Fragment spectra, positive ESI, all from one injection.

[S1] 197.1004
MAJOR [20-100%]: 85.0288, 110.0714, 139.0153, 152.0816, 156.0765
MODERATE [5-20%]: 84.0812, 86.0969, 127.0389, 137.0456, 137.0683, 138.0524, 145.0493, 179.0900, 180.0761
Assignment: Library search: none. No confident formula. Losses from the precursor: H2O to 179.0900. Fragments with one fitting formula: 137.0456 C5H5N4O+. Eluted at 0.2 min.

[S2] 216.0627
MAJOR [20-100%]: 62.0607 [C2H8NO+], 70.0657 [C4H8N+], 84.0448 [C4H6NO+], 130.0497 [C5H8NO3+ (H7O3P lost)], 159.0762
MODERATE [5-20%]: 72.0813 [C4H10N+], 98.9844 [H4O4P+], 114.0550 [C5H8NO2+], 116.0707 [C5H10NO2+ (H5O4P lost)], 142.0496, 154.0860, 173.0208 [C3H10O6P+ (C2H5N lost)], 198.0522 [C5H13NO5P+ (H2O lost)], 216.0624 [precursor]
Assignment: Likely glycerol-3-phosphoethanolamine, NCCOP(=O)(O)OCC(O)CO (C5H14NO6P, [M+H]+). (p = 0.87). Eluted at 0.3 min.
Ranked candidates for C5H14NO6P [M+H]+: 0.87 glycerol-3-phosphoethanolamine, NCCOP(=O)(O)OCC(O)CO; 0.13 none of these

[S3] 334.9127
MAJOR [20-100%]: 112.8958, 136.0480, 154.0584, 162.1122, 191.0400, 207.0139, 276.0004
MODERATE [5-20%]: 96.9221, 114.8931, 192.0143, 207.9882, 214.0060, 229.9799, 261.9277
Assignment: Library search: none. No confident formula. Eluted at 0.2 min.

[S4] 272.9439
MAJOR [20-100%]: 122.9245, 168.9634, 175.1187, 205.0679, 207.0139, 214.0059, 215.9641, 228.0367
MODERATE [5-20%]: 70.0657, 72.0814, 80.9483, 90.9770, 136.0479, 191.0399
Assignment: Reads as inorganic or metal-containing ion. This scan alone may not settle the call. (p = 0.78). Eluted at 0.2 min.

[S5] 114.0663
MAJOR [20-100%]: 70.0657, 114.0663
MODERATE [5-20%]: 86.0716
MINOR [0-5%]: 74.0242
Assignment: The ion is C4H8N3O+. Eluted at 0.3 min.

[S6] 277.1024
MAJOR [20-100%]: 84.0448 [C4H6NO+], 98.9844, 102.0552 [C4H8NO2+], 109.0286 [C6H5O2+], 127.0389 [C6H7O3+], 130.0497 [C5H8NO3+], 142.0261 [C6H6O4+•], 147.0761 [C5H11N2O3+], 148.0602 [C5H10NO4+], 163.0611 [C6H11O5+]
MODERATE [5-20%]: 70.0657 [C4H8N+], 72.0813 [C4H10N+], 84.0812 [C5H10N+], 104.0530
Assignment: [M+H]+ of C10H16N2O7; best candidate, uncertain: .gamma.-Glutamyl-L-glutamic Acid, NC(CCC(=O)NC(CCC(=O)O)C(=O)O)C(=O)O. Class: Carboxylic acids and derivatives. (p = 0.58). Eluted at 0.3 min.
Ranked candidates for C10H16N2O7 [M+H]+: 0.58 .gamma.-Glutamyl-L-glutamic Acid, NC(CCC(=O)NC(CCC(=O)O)C(=O)O)C(=O)O; 0.11 Glu-glu, NC(CCC(=O)O)C(=O)NC(CCC(=O)O)C(=O)O; 0.03 2-[(4-amino-1-carboxy-4-oxobutyl)amino]pentanedioic acid, NC(=O)CCC(NC(CCC(=O)O)C(=O)O)C(=O)O; 0.28 none of these

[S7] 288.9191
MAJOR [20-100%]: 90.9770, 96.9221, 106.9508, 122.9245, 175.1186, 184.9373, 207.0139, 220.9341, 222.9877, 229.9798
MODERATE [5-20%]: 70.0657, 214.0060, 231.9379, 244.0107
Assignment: Reads as inorganic or metal-containing ion. (p = 0.80). Eluted at 0.2 min.

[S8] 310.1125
MAJOR [20-100%]: 76.0221, 84.0448 [C4H6NO+], 112.0394 [C5H6NO2+], 121.0284 [C7H5O2+], 130.0498 [C5H8NO3+], 151.0389 [C8H7O3+], 162.0216, 167.0336 [C8H7O4+], 179.0338 [C9H7O4+], 179.0480, 197.0441 [C9H9O5+], 226.0704 [C10H12NO5+ (CH8O4 lost)], 274.0915 [C11H16NO7+ (2 H2O lost)], 292.1020 [C11H18NO8+ (H2O lost)]
Assignment: [M+H]+ of C11H19NO9; best candidate, uncertain: N-acetylneuraminate, CC(=O)NC1C(O)CC(O)(C(=O)O)OC1C(O)C(O)CO. Class: Organooxygen compounds. (p = 0.61). Eluted at 0.3 min.
Ranked candidates for C11H19NO9 [M+H]+: 0.61 N-acetylneuraminate, CC(=O)NC1C(O)CC(O)(C(=O)O)OC1C(O)C(O)CO; 0.08 Aceneuramic acid, CC(=O)NC(C(O)CC(=O)C(=O)O)C(O)C(O)C(O)CO; 0.04 CC(=O)NC(C(O)C(O)CO)C1OC(O)(C(=O)O)CC1O; 0.03 CC(=O)NC1C(O)CC2(OC1C(O)C(O)CO)OC2(O)O; 0.24 none of these

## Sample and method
Sample origin: Homo sapiens
Mass spectrometer: Q Exactive
Study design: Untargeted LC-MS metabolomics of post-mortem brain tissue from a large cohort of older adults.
Sample: material: brain tissue
Dataset: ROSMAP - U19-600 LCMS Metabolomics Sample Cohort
Keywords: brain
